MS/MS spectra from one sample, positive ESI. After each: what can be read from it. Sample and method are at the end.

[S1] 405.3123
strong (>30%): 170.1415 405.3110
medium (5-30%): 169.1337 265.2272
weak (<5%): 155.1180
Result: Ranked ion formulas (unconfirmed): C24H41N2O3+, score 0.81. Top candidate: [M+H]+ of C24H40N2O3. Under C24H41N2O3+: fragment formulas: 265.2272 C16H29N2O+, 169.1337 C9H17N2O+, 155.1180 C8H15N2O+. Retention 12.1 min.

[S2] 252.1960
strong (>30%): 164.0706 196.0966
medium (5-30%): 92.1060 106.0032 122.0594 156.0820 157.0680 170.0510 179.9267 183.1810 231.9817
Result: Ion formula probably C15H26NO2+. A better scan would help confirm this. Retention 11.4 min.

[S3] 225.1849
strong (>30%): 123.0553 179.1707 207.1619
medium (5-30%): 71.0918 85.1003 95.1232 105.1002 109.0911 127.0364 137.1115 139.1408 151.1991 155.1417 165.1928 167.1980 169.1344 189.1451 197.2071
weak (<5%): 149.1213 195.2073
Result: Ion formula C14H25O2+; adduct and structure open. A better scan would help confirm this. Much of the strong signal is not assigned to this ion. Retention 12.0 min.

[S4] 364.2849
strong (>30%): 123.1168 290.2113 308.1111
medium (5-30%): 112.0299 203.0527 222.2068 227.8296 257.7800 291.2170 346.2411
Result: Ion formula probably C22H38NO3+. Retention 11.9 min.

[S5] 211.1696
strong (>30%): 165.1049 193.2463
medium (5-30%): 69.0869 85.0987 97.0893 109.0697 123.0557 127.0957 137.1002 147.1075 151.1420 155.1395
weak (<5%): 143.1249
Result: Ion formula C13H23O2+; adduct and structure open. A better scan would help confirm this. Much of the strong signal is not assigned to this ion. Retention 12.2 min.

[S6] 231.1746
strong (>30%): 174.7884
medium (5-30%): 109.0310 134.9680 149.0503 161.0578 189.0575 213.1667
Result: Ion formula C16H23O+; adduct and structure open. A better scan would help confirm this. Much of the strong signal is not assigned to this ion. Retention 12.3 min.

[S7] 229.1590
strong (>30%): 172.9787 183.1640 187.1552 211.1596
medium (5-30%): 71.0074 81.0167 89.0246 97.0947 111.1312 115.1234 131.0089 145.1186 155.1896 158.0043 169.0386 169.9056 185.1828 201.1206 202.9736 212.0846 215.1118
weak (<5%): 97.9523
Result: Ion formula C16H21O+; adduct and structure open. A better scan would help confirm this. Much of the strong signal is not assigned to this ion. Retention 12.2 min.

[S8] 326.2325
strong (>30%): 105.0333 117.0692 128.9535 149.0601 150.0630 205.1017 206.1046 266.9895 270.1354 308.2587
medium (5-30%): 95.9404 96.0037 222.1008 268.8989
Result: Ion formula probably C18H32NO4+. Retention 11.4 min.

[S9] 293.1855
strong (>30%): 109.1012 [C8H13+] 123.0804 [C8H11O+] 123.1165 [C9H15+] 128.9532 135.1171 [C10H15+] 137.0957 [C9H13O+] 149.0596 [C9H9O2+] 191.1073 [C12H15O2+] 233.1533 [C15H21O2+] 235.1688 [C15H23O2+] 237.1125 249.1851 250.1891 251.1899 265.1785 275.1995
medium (5-30%): 121.1014 [C9H13+] 149.1319 [C11H17+] 151.1110 [C10H15O+] 163.1111 [C11H15O+] 177.0900 233.1894
Result: Ion C16H25N2O3+, likely [M+H]+ of C16H24N2O3; structure open. A better scan would help confirm this. Retention 11.7 min.

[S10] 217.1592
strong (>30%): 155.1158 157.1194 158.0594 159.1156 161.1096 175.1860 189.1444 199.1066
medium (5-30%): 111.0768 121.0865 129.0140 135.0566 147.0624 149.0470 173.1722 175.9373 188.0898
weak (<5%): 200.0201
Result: Ion formula C15H21O+; adduct and structure open. A better scan would help confirm this. Much of the strong signal is not assigned to this ion. Retention 11.5 min.

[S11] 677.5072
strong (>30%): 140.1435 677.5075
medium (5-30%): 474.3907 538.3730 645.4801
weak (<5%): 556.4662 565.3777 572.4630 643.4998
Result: Mass differences fit CH4O to 645.4801. Small ions: 140.1435 C9H18N+. Retention 12.3 min.

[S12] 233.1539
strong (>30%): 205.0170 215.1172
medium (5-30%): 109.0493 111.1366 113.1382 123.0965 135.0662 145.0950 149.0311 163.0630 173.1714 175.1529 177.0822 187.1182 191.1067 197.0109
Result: Ion formula C15H21O2+; adduct and structure open. A better scan would help confirm this. Much of the strong signal is not assigned to this ion. Retention 11.4 min.

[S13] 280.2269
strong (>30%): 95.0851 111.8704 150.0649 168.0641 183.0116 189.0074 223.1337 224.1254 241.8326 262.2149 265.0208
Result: Ion formula probably C17H30NO2+. Retention 12.0 min.

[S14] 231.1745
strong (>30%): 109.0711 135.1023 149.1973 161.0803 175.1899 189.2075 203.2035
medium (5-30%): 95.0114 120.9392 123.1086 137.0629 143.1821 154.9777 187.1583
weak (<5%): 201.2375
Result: Ion formula C16H23O+; adduct and structure open. A better scan would help confirm this. Much of the strong signal is not assigned to this ion. Retention 11.3 min.

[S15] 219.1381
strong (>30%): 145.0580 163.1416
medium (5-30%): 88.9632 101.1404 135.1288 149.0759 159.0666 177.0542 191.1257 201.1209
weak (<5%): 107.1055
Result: Ion formula C14H19O2+; adduct and structure open. A better scan would help confirm this. Much of the strong signal is not assigned to this ion. Retention 11.3 min.

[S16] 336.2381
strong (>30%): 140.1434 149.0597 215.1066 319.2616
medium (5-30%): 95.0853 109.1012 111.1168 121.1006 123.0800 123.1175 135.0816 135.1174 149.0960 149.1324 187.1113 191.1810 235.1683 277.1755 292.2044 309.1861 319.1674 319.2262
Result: Small ions: 140.1434 C9H18N+, 135.1174 C10H15+, 123.1175 C9H15+, 121.1006 C9H13+, 111.1168 C8H15+, 109.1012 C8H13+, 95.0853 C7H11+. Retention 11.2 min.

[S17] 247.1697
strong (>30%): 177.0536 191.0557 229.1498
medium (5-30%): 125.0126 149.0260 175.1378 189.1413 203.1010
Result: Ion formula C16H23O2+; adduct and structure open. A better scan would help confirm this. Much of the strong signal is not assigned to this ion. Retention 11.8 min.

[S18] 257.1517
strong (>30%): 257.1517 [C15H22NaO2+ precursor]
medium (5-30%): 173.0574 [C9H10NaO2+] 186.0652 [C10H11NaO2+•] 187.0732 [C10H12NaO2+] 201.0887 [C11H14NaO2+]
weak (<5%): 113.0574 [C4H10NaO2+] 135.0805 [C9H11O+] 172.0497 [C9H9NaO2+•] 187.1117 [C13H15O+] 199.1125 200.0812 [C11H13NaO2+•] 201.0377 201.1275 [C14H17O+] 214.0963 215.1046 [C12H16NaO2+] 215.1431 [C15H19O+] 229.1216 229.1587 239.1436
Result: Ion C15H22NaO2+, likely [M+Na]+ of C15H22O2; structure open. This ion alone may not settle the call. Retention 11.6 min.

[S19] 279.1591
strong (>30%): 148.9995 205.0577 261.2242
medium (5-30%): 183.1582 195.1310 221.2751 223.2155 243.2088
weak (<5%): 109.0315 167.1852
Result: Ion formula C16H23O4+; adduct and structure open. A better scan would help confirm this. Much of the strong signal is not assigned to this ion. Retention 12.0 min.

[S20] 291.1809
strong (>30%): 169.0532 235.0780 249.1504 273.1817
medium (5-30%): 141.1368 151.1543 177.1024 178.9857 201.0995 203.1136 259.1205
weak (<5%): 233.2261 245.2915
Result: Ion formula probably C14H27O6+. This ion alone may not settle the call. Much of the strong signal is not assigned to this ion. Retention 11.8 min.

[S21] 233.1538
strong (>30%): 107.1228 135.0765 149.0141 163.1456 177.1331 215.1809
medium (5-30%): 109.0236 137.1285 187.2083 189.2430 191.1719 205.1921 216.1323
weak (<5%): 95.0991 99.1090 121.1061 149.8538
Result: Ion formula C15H21O2+; adduct and structure open. A better scan would help confirm this. Much of the strong signal is not assigned to this ion. Retention 12.4 min.

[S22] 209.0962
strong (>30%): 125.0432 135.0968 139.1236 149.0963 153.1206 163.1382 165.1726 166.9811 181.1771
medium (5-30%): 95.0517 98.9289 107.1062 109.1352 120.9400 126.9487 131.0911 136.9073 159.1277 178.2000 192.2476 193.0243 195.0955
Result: Ion formula C15H13O+; adduct and structure open. A better scan would help confirm this. Much of the strong signal is not assigned to this ion. Retention 10.9 min.

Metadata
Organism or sample type: Homo sapiens
Mass spectrometer: LTQ Orbitrap Velos
Sample: treatment: icMERS-CoV infection; time: 0 h; material: primary lung fibroblasts; method: lipidomics LC-MS/MS, positive mode, HSS T3, LTQ Orbitrap Velos
Project: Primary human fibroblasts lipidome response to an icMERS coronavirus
